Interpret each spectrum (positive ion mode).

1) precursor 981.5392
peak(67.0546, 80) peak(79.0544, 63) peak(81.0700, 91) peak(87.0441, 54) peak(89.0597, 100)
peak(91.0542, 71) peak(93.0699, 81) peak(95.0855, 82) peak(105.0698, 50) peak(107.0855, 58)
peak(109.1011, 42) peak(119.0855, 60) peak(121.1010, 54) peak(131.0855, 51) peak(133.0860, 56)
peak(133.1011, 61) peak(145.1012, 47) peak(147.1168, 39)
Low-mass fragments fit 95.0855 C7H11+, 93.0699 C7H9+, 89.0597 C4H9O2+, 81.0700 C6H9+, 67.0546 C5H7+. Often a marker: 89.0597 (polyethylene glycol unit); isomers are possible. Formula: undetermined. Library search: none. RT 7.8 min.

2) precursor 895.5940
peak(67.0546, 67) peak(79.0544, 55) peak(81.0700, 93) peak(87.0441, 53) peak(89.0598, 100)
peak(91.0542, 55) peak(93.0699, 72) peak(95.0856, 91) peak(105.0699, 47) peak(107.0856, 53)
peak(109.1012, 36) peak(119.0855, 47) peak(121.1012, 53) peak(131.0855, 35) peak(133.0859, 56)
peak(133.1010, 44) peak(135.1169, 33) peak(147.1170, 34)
[M+Na]+ of C44H88O16; a weak lead is CCCCCCCCCCCCCCCC(=O)OCCOCCOCCOCCOCCOCCOCCOCCOCCOCCOCCOCCOCCOCCO or something close to it. Another ion of the same compound would help confirm this. RT 7.8 min.

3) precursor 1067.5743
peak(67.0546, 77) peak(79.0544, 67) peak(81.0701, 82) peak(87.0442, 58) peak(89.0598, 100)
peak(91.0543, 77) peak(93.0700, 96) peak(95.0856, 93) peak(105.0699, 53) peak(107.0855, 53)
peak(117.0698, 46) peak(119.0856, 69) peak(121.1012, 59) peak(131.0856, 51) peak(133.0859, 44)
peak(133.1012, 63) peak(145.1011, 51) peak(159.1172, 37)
Low-mass fragments fit 95.0856 C7H11+, 93.0700 C7H9+, 89.0598 C4H9O2+, 81.0701 C6H9+, 67.0546 C5H7+. Often a marker: 89.0598 (polyethylene glycol unit); isomers are possible. Formula: undetermined. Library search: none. RT 7.8 min.

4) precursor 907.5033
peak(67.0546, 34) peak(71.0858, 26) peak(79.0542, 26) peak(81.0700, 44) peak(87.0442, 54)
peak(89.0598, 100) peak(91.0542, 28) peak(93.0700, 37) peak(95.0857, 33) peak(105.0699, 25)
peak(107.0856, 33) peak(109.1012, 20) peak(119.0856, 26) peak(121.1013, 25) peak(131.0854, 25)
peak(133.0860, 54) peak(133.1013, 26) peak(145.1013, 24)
Low-mass fragments fit 93.0700 C7H9+, 89.0598 C4H9O2+, 87.0442 C4H7O2+, 81.0700 C6H9+, 67.0546 C5H7+. Often a marker: 89.0598 (polyethylene glycol unit); isomers are possible. Formula: undetermined. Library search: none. RT 7.8 min.

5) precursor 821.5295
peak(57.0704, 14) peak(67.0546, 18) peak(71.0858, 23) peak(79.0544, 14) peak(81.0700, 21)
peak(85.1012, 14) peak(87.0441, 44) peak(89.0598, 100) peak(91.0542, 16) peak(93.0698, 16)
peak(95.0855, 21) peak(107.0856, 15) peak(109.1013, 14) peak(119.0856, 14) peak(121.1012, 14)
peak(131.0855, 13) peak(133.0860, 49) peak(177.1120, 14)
Low-mass fragments fit 95.0855 C7H11+, 89.0598 C4H9O2+, 87.0441 C4H7O2+, 81.0700 C6H9+, 71.0858 C5H11+. Often a marker: 89.0598 (polyethylene glycol unit); isomers are possible. Formula: undetermined. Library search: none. RT 7.8 min.

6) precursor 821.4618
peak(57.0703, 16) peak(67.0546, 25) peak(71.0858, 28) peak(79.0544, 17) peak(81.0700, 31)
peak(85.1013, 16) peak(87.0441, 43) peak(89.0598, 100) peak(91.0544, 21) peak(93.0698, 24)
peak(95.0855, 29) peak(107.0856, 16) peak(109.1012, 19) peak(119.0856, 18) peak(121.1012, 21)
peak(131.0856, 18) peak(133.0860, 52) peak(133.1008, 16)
Low-mass fragments fit 95.0855 C7H11+, 89.0598 C4H9O2+, 87.0441 C4H7O2+, 81.0700 C6H9+, 71.0858 C5H11+. Often a marker: 89.0598 (polyethylene glycol unit); isomers are possible. Formula: undetermined. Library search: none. RT 7.9 min.

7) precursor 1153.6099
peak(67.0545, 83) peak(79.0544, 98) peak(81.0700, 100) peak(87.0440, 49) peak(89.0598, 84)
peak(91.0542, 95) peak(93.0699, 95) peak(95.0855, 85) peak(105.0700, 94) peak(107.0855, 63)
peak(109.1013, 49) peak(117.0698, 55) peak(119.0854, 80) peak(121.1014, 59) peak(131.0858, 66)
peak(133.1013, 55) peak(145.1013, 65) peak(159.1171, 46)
Low-mass fragments fit 105.0700 C8H9+, 93.0699 C7H9+, 91.0542 C7H7+, 81.0700 C6H9+, 79.0544 C6H7+. Often a marker: 91.0542 (benzyl or tropylium); isomers are possible. Formula: undetermined. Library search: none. RT 7.9 min.

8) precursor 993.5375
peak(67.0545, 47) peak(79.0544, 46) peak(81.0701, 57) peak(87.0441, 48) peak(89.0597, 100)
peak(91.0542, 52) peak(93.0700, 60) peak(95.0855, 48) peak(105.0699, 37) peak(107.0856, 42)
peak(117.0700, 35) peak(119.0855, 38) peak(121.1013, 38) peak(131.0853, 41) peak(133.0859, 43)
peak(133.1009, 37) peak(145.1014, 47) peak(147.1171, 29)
Low-mass fragments fit 95.0855 C7H11+, 93.0700 C7H9+, 91.0542 C7H7+, 89.0597 C4H9O2+, 81.0701 C6H9+. Often a marker: 91.0542 (benzyl or tropylium), 89.0597 (polyethylene glycol unit); isomers are possible. Formula: undetermined. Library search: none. RT 7.9 min.

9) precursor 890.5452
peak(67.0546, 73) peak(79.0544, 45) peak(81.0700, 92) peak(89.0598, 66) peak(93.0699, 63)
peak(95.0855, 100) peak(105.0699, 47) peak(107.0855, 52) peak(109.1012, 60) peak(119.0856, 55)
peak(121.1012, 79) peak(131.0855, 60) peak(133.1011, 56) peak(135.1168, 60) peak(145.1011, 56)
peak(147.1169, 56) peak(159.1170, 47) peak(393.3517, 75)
Low-mass fragments fit 95.0855 C7H11+, 93.0699 C7H9+, 89.0598 C4H9O2+, 81.0700 C6H9+, 67.0546 C5H7+. Often a marker: 89.0598 (polyethylene glycol unit); isomers are possible. Formula: undetermined. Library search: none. RT 7.9 min.

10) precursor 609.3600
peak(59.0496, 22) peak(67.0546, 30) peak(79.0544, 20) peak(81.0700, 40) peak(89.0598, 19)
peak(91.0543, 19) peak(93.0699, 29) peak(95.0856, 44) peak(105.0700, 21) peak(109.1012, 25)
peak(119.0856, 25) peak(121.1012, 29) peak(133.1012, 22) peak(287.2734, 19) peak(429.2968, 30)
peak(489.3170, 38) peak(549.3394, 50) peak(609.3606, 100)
Mass differences fit C2H4O2 to 549.3394, C6H12O6 to 429.2968. Low-mass fragments fit 119.0856 C9H11+, 95.0856 C7H11+, 93.0699 C7H9+, 81.0700 C6H9+, 67.0546 C5H7+. Ranked ion formulas (unconfirmed): C31H54NaO10+ (100% of fragment height). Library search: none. RT 7.9 min.

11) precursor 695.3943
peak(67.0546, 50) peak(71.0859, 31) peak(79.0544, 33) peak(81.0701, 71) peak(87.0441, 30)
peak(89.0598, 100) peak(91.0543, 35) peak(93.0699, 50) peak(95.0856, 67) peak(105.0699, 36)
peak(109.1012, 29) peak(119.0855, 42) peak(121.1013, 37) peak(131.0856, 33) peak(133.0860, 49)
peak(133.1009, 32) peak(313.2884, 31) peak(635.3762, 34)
Low-mass fragments fit 95.0856 C7H11+, 93.0699 C7H9+, 89.0598 C4H9O2+, 81.0701 C6H9+, 67.0546 C5H7+. Often a marker: 89.0598 (polyethylene glycol unit); isomers are possible. Ranked ion formulas (unconfirmed): C32H59N2O14+ (100% of fragment height). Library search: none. RT 7.9 min.

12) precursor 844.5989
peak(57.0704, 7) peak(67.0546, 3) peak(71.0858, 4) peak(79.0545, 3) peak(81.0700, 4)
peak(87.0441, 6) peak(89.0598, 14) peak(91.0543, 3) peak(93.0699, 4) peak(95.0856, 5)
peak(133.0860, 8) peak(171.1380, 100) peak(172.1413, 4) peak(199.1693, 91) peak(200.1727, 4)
[M+NH4]+ of C42H82O15; a weak lead is CCCCCCCCCC(=O)OCCOCCOCCOCCOCCOCCOCCOCCOCCOCCOCCOCCOC(=O)CCCCCCC or something close to it. RT 7.9 min.
Ranked candidates for C42H82O15 [M+NH4]+: CCCCCCCCCC(=O)OCCOCCOCCOCCOCCOCCOCCOCCOCCOCCOCCOCCOC(=O)CCCCCCC: 0.31; CCCCCCCCCC(=O)OCCOCCOCCOCCOCCOCCOCCOCCOCCOCCOCCOCCOC(=O)C(CC)CCCC: 0.15; CCCCCCCCCCCC(=O)OCCOCCOCCOCCOCCOCCOCCOCCOCCOCCOCCOCCOC(=O)CCCCC: 0.06; other: 0.48

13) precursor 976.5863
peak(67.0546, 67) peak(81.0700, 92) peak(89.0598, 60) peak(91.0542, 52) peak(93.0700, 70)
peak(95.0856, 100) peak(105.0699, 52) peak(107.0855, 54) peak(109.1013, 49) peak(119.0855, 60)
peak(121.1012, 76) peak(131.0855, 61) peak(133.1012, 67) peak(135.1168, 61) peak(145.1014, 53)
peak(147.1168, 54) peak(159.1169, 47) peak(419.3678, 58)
Low-mass fragments fit 131.0855 C10H11+, 95.0856 C7H11+, 93.0700 C7H9+, 81.0700 C6H9+, 67.0546 C5H7+. Formula: undetermined. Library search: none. RT 7.9 min.

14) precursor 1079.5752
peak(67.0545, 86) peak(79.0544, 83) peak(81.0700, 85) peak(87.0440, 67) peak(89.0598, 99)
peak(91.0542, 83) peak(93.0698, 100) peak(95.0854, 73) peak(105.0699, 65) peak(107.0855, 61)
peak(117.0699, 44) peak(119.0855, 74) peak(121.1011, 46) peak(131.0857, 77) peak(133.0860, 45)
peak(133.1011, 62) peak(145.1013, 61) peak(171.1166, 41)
Low-mass fragments fit 93.0698 C7H9+, 89.0598 C4H9O2+, 81.0700 C6H9+, 79.0544 C6H7+, 67.0545 C5H7+. Often a marker: 89.0598 (polyethylene glycol unit); isomers are possible. Formula: undetermined. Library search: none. RT 7.9 min.

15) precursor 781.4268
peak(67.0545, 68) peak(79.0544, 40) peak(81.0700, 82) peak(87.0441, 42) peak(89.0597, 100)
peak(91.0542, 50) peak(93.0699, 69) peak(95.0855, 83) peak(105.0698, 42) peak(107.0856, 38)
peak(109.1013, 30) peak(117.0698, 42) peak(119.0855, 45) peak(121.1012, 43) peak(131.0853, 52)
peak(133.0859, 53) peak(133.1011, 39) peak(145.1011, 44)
Low-mass fragments fit 95.0855 C7H11+, 93.0699 C7H9+, 89.0597 C4H9O2+, 81.0700 C6H9+, 67.0545 C5H7+. Often a marker: 89.0597 (polyethylene glycol unit); isomers are possible. Formula: undetermined. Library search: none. RT 7.9 min.

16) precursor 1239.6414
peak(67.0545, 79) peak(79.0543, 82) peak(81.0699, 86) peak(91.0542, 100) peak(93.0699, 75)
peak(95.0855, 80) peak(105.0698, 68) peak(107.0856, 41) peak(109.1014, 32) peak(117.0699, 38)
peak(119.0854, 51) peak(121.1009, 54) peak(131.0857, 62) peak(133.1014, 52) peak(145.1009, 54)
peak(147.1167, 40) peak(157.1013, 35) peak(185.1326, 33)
Low-mass fragments fit 95.0855 C7H11+, 91.0542 C7H7+, 81.0699 C6H9+, 79.0543 C6H7+, 67.0545 C5H7+. Often a marker: 91.0542 (benzyl or tropylium); isomers are possible. Formula: undetermined. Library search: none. RT 7.9 min.

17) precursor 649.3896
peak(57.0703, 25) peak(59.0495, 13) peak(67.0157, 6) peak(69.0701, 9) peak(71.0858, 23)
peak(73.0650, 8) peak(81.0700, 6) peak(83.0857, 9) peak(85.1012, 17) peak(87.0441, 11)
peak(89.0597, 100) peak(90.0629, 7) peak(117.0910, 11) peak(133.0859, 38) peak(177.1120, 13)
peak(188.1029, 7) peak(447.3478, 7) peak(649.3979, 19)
Low-mass fragments fit 89.0597 C4H9O2+, 85.1012 C6H13+, 71.0858 C5H11+, 59.0495 C3H7O+, 57.0703 C4H9+. Often a marker: 89.0597 (polyethylene glycol unit); isomers are possible. Formula: undetermined. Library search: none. RT 7.9 min.

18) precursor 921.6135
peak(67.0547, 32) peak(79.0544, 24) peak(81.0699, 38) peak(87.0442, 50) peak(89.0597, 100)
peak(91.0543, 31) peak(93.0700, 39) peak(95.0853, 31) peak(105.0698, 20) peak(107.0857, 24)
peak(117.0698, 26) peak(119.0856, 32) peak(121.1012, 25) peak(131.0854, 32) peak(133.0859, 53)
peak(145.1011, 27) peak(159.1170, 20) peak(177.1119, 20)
[M+Na]+ of C46H90O16; a weak lead is CCCCCCCCC=CCCCCCCCC(=O)OCCOCCOCCOCCOCCOCCOCCOCCOCCOCCOCCOCCOCCOCCO or something close to it. Another ion of the same compound would help confirm this. RT 7.9 min.

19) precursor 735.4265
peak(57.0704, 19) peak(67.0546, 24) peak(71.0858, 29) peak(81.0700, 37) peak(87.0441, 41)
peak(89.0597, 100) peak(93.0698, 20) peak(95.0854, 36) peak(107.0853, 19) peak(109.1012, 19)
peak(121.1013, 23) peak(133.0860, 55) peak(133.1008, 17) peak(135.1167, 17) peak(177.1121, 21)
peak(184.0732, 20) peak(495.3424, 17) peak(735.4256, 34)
Low-mass fragments fit 95.0854 C7H11+, 89.0597 C4H9O2+, 87.0441 C4H7O2+, 81.0700 C6H9+, 71.0858 C5H11+. Often a marker: 89.0597 (polyethylene glycol unit); isomers are possible. Ranked ion formulas (unconfirmed): C35H63N2O14+ (100% of fragment height). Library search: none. RT 7.9 min.

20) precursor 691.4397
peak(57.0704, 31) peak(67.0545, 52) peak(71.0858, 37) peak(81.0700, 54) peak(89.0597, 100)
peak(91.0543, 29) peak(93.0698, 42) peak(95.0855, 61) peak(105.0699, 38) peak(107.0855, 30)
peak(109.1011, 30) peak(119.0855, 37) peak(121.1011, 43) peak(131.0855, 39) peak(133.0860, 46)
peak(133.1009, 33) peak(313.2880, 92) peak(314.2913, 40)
Low-mass fragments fit 95.0855 C7H11+, 93.0698 C7H9+, 89.0597 C4H9O2+, 81.0700 C6H9+, 67.0545 C5H7+. Often a marker: 89.0597 (polyethylene glycol unit); isomers are possible. Ranked ion formulas (unconfirmed): C39H63O10+ (95% of fragment height). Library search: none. RT 7.9 min.

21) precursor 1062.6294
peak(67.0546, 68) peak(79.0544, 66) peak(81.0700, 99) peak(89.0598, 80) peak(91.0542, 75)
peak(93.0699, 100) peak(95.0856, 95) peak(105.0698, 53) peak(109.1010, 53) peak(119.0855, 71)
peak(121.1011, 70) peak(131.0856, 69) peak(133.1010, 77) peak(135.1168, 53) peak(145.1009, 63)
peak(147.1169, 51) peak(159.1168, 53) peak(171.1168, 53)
Low-mass fragments fit 95.0856 C7H11+, 93.0699 C7H9+, 91.0542 C7H7+, 89.0598 C4H9O2+, 81.0700 C6H9+. Often a marker: 91.0542 (benzyl or tropylium), 89.0598 (polyethylene glycol unit); isomers are possible. Formula: undetermined. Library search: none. RT 8.0 min.

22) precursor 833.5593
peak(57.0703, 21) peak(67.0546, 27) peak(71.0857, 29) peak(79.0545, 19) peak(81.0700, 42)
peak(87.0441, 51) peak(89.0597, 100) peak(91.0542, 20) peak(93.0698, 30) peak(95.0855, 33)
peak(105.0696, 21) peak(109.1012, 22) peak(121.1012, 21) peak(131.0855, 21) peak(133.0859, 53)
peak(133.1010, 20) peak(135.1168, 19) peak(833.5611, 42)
Ion formula probably C42H82NaO14+. Another ion of the same compound would help confirm this. RT 8.0 min.

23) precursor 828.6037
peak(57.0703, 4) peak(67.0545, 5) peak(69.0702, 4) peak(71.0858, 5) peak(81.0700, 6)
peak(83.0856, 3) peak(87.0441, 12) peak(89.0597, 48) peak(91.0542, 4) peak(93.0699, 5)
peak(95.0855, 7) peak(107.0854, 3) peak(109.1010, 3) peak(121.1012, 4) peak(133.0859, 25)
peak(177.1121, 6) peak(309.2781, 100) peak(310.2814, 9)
[M+NH4]+ of C42H82O14; a weak lead is CCCCCCCCC=CCCCCCCCC(=O)OCCOCCOCCOCCOCCOCCOCCOCCOCCOCCOCCOCCO or something close to it. RT 8.0 min.
Ranked candidates for C42H82O14 [M+NH4]+: CCCCCCCCC=CCCCCCCCC(=O)OCCOCCOCCOCCOCCOCCOCCOCCOCCOCCOCCOCCO: 0.67; other: 0.33

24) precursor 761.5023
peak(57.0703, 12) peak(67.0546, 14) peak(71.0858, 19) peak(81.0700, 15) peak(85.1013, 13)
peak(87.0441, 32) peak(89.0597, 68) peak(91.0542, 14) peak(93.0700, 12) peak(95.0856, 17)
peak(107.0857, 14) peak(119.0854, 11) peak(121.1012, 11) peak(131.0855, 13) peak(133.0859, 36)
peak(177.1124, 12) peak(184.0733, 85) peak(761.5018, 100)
Low-mass fragments fit 95.0856 C7H11+, 89.0597 C4H9O2+, 87.0441 C4H7O2+, 81.0700 C6H9+, 71.0858 C5H11+. Often a marker: 89.0597 (polyethylene glycol unit); isomers are possible. Formula: undetermined. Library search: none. RT 8.0 min.

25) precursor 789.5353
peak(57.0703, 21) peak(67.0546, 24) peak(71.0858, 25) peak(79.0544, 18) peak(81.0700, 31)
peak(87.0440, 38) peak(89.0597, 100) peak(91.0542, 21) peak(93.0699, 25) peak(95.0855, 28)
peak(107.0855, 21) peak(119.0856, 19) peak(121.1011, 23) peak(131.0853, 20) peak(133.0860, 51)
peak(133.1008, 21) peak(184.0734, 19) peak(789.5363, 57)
Likely formula C40H78O13 ([M+Na]+, ion C40H78NaO13+). Another ion of the same compound would help confirm this. RT 8.0 min.

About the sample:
Organism: Homo sapiens
MS platform: Q Exactive
Study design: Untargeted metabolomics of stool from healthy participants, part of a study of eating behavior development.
Material: stool
Extract: ethanol-water (9:1)
Method: C18 RP-UHPLC, Q Exactive, positive mode
Clinical group: healthy
Data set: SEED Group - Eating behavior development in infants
Keywords: Metabolomics
